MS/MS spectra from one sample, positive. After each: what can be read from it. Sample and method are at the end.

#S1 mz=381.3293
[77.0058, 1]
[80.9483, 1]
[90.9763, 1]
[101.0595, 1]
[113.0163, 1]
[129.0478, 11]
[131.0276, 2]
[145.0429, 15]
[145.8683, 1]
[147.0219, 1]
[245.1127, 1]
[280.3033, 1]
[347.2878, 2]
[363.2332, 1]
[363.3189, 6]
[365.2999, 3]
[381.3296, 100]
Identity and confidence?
Losses from the precursor: H2O to 363.3189. Small ions: 101.0595 C5H9O2+. No formula scored well. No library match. Eluted at 579 s.

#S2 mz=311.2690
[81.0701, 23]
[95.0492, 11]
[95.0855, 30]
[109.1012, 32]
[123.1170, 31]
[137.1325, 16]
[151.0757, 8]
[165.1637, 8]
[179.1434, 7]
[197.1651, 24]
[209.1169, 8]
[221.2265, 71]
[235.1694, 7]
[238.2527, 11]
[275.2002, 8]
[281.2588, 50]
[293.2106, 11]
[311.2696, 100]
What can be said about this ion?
Losses from the precursor: CH2O to 281.2588. Best ion formula, uncertain: C18H35N2O2+. Eluted at 590 s.

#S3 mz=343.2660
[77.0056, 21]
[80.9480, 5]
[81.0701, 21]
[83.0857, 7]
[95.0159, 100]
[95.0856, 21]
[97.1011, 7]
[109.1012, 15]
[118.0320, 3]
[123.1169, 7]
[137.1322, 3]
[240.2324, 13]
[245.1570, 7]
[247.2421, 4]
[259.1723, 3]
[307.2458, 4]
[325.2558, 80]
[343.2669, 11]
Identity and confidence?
Losses from the precursor: H2O to 325.2558. Likely formula C20H38O2S ([M+H]+, ion C20H39O2S+). Eluted at 592 s.
Possible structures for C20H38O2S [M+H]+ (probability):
  CCCCCC=CCC=CCCCCCCCCS(=O)CCO (in silico), p=0.18
  something else, p=0.82

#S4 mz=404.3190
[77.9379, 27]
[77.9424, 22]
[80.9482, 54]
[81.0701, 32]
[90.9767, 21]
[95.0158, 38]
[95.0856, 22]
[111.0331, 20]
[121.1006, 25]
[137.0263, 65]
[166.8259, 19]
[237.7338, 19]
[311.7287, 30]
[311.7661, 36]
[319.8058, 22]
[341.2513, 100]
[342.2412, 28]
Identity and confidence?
Small ions: 95.0856 C7H11+, 81.0701 C6H9+. No formula scored well. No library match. Eluted at 598 s.

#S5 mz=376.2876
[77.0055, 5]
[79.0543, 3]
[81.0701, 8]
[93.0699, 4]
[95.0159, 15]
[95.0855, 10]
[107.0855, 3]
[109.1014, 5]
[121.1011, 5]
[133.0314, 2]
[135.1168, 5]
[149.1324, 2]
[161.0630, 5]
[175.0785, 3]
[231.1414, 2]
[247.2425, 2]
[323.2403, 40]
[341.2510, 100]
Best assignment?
Losses from the precursor: H2O + NH3 to 341.2510. Small ions: 135.1168 C10H15+, 121.1011 C9H13+, 109.1014 C8H13+, 95.0855 C7H11+, 81.0701 C6H9+. Tentative formulas, best first: C20H42NO3S+ (score 0.58, explains 97%). Top candidate: [M+H]+ of C20H41NO3S. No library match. Eluted at 605 s.

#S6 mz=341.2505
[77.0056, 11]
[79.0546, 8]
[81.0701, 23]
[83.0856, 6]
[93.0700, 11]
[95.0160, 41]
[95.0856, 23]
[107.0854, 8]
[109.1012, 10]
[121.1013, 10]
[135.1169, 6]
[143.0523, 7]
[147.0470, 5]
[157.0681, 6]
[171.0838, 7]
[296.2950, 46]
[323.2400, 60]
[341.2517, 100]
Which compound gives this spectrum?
Losses from the precursor: H2O to 323.2400. Small ions: 121.1013 C9H13+, 109.1012 C8H13+, 107.0854 C8H11+, 95.0856 C7H11+, 93.0700 C7H9+, 83.0856 C6H11+, 81.0701 C6H9+, 79.0546 C6H7+. No formula scored well. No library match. Eluted at 606 s.

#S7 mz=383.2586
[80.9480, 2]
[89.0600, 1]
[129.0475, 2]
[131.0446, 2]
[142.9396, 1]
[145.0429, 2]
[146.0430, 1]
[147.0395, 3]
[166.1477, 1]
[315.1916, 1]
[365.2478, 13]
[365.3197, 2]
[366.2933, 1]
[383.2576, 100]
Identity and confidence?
Losses from the precursor: H2O to 365.2478. Small ions: 89.0600 C4H9O2+. Tentative formulas, best first: C25H35O3+ (score 0.50, explains 25%). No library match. Eluted at 608 s.

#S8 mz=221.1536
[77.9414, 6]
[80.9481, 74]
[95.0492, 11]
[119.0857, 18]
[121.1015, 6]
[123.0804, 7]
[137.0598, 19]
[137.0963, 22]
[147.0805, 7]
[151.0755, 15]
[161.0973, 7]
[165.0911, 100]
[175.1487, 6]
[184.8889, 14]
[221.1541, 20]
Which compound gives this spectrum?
Losses from the precursor: C4H8 to 165.0911. Tentatively 2,6-Di-tert-butyl-1,4-benzoquinone, CC(C)(C)C1=CC(=O)C=C(C(C)(C)C)C1=O (C14H20O2, [M+H]+). Eluted at 617 s.
Possible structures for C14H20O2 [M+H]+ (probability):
  2,6-Di-tert-butyl-1,4-benzoquinone, CC(C)(C)C1=CC(=O)C=C(C(C)(C)C)C1=O, p=0.61
  CC(C)(C)C1=CC(=O)C(C(C)(C)C)=CC1=O, p=0.07
  2,2,5,7,8-Pentamethyl-6-chromanol, Cc1c(C)c2c(c(C)c1O)CCC(C)(C)O2, p=0.06
  2,6-di(butan-2-yl)cyclohexa-2,5-diene-1,4-dione, CCC(C)C1=CC(=O)C=C(C(C)CC)C1=O, p=0.04
  something else, p=0.22

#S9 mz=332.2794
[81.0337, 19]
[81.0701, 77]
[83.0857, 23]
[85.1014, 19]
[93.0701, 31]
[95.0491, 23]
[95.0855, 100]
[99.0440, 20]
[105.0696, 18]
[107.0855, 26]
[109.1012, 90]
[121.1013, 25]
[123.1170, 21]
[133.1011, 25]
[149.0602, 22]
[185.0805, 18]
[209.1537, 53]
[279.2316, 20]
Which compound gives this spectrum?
Likely formula C18H34O4 ([M+NH4]+, ion C18H38NO4+). Eluted at 631 s.

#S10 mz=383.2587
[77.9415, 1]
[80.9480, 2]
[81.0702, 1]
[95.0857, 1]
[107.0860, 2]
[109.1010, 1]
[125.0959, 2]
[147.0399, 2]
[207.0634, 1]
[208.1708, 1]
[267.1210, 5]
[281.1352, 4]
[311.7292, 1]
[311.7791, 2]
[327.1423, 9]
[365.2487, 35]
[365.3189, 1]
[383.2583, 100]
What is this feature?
Losses from the precursor: H2O to 365.2487. Small ions: 125.0959 C8H13O+. Tentative formulas, best first: C25H35O3+ (score 0.89, explains 39%). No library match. Eluted at 637 s.

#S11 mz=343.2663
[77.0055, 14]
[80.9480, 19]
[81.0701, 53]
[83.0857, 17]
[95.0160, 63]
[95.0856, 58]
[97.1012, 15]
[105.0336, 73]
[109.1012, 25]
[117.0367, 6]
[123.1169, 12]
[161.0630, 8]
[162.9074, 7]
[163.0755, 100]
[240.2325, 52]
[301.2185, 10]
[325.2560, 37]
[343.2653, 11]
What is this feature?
Losses from the precursor: H2O to 325.2560. Small ions: 123.1169 C9H15+, 109.1012 C8H13+, 97.1012 C7H13+, 95.0856 C7H11+, 83.0857 C6H11+, 81.0701 C6H9+. Tentative formulas, best first: C20H39O2S+ (score 0.53, explains 82%). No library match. Eluted at 638 s.

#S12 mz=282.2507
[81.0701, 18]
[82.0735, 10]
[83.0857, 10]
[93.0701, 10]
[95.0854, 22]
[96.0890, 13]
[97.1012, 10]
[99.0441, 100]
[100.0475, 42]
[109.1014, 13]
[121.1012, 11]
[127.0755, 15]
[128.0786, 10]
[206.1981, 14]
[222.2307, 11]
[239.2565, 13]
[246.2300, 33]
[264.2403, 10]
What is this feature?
Losses from the precursor: H2O to 264.2403, 2 H2O to 246.2300, C2H4O2 to 222.2307. Best ion formula, uncertain: C18H33O2+. What was isolated is the M+1 isotope of that ion. Eluted at 639 s.

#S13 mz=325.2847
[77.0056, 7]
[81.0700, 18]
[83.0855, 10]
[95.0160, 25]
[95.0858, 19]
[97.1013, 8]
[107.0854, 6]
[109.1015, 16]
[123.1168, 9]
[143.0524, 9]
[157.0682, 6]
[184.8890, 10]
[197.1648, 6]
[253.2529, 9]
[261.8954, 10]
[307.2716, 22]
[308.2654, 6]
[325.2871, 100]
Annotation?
Best ion formula, uncertain: C19H37N2O2+. Eluted at 641 s.

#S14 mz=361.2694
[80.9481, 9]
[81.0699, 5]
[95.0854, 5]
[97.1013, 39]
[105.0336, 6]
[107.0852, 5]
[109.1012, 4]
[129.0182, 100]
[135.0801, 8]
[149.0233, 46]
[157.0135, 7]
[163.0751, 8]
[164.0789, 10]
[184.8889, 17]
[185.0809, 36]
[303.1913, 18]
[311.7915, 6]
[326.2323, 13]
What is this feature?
Losses from the precursor: H2O + NH3 to 326.2323. Small ions: 157.0135 C6H5O5+, 135.0801 C9H11O+, 129.0182 C5H5O4+, 97.1013 C7H13+, 81.0699 C6H9+. No formula scored well. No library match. Eluted at 641 s.

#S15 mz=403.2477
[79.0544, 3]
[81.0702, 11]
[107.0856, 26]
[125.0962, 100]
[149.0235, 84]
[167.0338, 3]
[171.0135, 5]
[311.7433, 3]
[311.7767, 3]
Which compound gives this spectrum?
Likely formula C24H34O5 ([M+H]+, ion C24H35O5+). Likely class: Benzene and substituted derivatives. Eluted at 646 s.

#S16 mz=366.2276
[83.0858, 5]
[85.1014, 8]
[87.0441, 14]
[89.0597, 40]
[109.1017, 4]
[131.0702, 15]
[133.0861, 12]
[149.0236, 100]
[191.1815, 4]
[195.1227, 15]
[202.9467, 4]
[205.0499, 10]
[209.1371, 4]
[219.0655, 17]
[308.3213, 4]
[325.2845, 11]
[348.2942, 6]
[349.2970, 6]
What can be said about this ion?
Best ion formula, uncertain: C20H32NO5+. Eluted at 649 s.

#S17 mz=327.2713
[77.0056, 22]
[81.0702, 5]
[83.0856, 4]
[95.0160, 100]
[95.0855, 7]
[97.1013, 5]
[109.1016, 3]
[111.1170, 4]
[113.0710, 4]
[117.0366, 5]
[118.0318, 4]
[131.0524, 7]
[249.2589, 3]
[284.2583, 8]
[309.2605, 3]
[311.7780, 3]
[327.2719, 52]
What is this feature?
Small ions: 95.0855 C7H11+, 81.0702 C6H9+. No formula scored well. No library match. Eluted at 651 s.

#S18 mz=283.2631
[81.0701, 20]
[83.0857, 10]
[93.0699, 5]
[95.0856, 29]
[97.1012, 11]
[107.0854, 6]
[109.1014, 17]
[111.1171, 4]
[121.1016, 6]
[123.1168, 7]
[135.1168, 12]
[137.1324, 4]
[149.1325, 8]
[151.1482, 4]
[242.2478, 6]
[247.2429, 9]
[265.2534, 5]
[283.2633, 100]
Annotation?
Losses from the precursor: H2O to 265.2534, 2 H2O to 247.2429. Best ion formula, uncertain: C18H35O2+. The call may need more than this one scan. Eluted at 663 s.

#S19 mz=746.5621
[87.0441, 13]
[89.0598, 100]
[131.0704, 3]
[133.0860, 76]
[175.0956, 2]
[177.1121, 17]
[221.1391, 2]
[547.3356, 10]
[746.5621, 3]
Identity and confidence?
Best ion formula, uncertain: C37H80NO13+. Likely class: Organooxygen compounds. Eluted at 663 s.
Possible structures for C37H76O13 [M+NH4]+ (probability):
  CCCCCCCCCCCCCOCCOCCOCCOCCOCCOCCOCCOCCOCCOCCOCCOCCO, p=0.16
  CCCCCCCCCCCC(C)OCCOCCOCCOCCOCCOCCOCCOCCOCCOCCOCCOCCO (in silico), p=0.06
  something else, p=0.78

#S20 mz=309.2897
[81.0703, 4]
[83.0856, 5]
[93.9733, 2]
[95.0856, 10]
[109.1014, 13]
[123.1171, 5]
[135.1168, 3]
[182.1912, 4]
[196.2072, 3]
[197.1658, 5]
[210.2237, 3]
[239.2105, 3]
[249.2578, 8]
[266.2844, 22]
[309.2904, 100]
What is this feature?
Losses from the precursor: HNCO to 266.2844. [M+H]+ of C19H36N2O; a weak lead is [(9Z,12Z)-octadeca-9,12-dienyl]urea, CCCCCC=CCC=CCCCCCCCCNC(N)=O or something close to it. Eluted at 668 s.
Possible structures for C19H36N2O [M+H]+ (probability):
  [(9Z,12Z)-octadeca-9,12-dienyl]urea, CCCCCC=CCC=CCCCCCCCCNC(N)=O, p=0.54
  something else, p=0.46

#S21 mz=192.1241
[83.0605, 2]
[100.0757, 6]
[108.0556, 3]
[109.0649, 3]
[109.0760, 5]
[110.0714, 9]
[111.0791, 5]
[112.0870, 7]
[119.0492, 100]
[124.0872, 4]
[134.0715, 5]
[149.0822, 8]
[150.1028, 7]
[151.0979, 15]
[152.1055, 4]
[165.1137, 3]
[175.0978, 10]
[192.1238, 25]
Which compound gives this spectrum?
Losses from the precursor: NH3 to 175.0978. Best ion formula, uncertain: C9H14N5+. Eluted at 670 s.

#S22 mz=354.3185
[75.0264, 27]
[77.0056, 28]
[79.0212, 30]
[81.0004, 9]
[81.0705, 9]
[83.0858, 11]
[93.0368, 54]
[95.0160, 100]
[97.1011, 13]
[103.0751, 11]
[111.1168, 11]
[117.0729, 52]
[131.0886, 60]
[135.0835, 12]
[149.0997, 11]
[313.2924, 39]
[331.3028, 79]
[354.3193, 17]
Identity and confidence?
Small ions: 111.1168 C8H15+, 103.0751 C5H11O2+, 97.1011 C7H13+, 83.0858 C6H11+. No formula scored well. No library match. Eluted at 677 s.

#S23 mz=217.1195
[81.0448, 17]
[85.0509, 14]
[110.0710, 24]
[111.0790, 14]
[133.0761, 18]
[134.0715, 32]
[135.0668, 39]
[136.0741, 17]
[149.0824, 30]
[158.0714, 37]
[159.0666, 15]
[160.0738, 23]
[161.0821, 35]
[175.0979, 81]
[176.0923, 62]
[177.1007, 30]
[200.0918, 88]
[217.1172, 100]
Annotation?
Small ions: 161.0821 C8H9N4+, 159.0666 C8H7N4+, 158.0714 C9H8N3+, 149.0824 C7H9N4+, 135.0668 C6H7N4+, 134.0715 C7H8N3+, 110.0710 C5H8N3+, 81.0448 C4H5N2+. No formula scored well. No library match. Eluted at 680 s.

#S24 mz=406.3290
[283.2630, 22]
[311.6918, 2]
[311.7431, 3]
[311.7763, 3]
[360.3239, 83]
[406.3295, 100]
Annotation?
Losses from the precursor: CH2O2 to 360.3239. Best ion formula, uncertain: C23H45NNaO3+. Eluted at 692 s.

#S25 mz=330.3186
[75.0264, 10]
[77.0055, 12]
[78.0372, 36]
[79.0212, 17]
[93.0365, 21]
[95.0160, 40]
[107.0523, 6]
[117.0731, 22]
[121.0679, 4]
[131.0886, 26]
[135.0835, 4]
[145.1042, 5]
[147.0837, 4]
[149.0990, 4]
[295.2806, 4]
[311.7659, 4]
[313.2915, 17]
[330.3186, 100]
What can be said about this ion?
Losses from the precursor: NH3 to 313.2915. No formula scored well. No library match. Eluted at 706 s.

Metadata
Instrument: Q Exactive
Run type: blank
Title: Moorea2021 Diel PearlJam Recharge
